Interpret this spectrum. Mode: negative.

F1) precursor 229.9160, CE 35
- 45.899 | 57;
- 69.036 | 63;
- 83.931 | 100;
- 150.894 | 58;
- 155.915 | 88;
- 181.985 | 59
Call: Reads as inorganic or metal-containing ion. Estimated probability 0.65. RT 896 s.

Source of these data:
Species: Homo sapiens
Mass spectrometer: Thermo Orbitrap Fusion Lumos Tribrid
Preparation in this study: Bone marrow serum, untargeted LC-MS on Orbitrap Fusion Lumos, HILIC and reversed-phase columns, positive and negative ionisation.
Material: bone marrow serum
Time: day 28 after CAR T infusion
Clinical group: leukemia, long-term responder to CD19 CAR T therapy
Treatment: CD19 CAR T cell therapy
Method: reversed-phase negative
Study: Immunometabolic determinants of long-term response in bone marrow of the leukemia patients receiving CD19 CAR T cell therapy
